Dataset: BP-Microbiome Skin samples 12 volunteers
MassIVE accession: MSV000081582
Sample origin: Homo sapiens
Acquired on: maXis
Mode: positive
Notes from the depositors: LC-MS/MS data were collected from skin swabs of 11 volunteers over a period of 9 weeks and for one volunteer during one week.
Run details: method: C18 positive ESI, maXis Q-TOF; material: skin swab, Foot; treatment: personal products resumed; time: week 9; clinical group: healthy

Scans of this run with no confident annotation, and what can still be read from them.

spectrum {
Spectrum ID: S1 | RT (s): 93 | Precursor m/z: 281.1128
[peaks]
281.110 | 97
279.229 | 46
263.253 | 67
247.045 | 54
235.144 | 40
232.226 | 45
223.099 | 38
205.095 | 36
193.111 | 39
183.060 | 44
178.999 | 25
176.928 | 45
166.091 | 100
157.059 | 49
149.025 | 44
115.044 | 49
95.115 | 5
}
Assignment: Ion formula C13H17N2O5+; adduct and structure open. This scan alone may not settle the call. Some main peaks are unassigned, so the spectrum may be mixed.

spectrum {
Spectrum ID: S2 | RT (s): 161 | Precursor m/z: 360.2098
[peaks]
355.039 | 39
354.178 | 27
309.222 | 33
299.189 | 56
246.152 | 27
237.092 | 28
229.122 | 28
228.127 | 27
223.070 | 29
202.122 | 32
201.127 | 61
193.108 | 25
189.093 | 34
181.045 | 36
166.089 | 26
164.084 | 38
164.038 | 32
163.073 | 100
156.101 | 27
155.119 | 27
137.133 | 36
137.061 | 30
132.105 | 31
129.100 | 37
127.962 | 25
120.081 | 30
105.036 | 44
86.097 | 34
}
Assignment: Best ion formula, uncertain: C16H30N3O6+. The call may need more than this one scan.

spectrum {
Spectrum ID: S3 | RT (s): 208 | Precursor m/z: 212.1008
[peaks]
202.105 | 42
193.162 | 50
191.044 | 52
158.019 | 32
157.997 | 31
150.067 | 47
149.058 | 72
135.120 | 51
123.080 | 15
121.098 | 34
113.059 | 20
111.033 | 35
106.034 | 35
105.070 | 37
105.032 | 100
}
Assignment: Best ion formula, uncertain: C11H15O4+. The selected precursor is its M+1 isotope peak.

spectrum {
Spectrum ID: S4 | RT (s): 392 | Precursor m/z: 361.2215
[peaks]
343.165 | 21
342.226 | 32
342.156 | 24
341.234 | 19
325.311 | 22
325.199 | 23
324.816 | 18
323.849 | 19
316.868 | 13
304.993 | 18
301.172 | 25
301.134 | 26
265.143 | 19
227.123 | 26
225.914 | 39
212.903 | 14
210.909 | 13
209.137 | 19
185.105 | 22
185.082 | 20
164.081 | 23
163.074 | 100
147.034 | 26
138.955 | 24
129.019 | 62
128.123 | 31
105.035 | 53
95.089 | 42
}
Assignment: Tentatively Tributyl citrate, CCCCOC(=O)CC(O)(CC(=O)OCCCC)C(=O)OCCCC (C18H32O7, [M+H]+). Some main peaks are unassigned, so the spectrum may be mixed.

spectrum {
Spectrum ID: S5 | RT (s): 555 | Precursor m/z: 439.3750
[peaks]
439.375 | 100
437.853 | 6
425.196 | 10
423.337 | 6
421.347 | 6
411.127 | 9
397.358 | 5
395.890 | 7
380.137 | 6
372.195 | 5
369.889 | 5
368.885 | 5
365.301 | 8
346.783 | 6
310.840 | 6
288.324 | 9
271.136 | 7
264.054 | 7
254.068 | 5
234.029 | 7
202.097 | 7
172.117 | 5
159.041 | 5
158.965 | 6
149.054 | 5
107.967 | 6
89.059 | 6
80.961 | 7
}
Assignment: Ion formula C25H52NaO4+; adduct and structure open. This ion alone may not settle the call.

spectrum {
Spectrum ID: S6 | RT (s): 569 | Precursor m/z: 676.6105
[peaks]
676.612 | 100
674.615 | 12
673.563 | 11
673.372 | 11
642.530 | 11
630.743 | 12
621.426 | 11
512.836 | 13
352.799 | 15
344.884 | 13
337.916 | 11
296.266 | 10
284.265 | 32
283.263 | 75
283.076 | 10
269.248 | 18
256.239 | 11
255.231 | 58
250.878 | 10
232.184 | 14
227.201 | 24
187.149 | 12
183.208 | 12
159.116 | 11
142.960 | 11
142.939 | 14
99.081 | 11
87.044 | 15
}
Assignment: Low-mass fragments fit 99.081 C6H11O+, 87.044 C4H7O2+. Formula: undetermined. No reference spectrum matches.
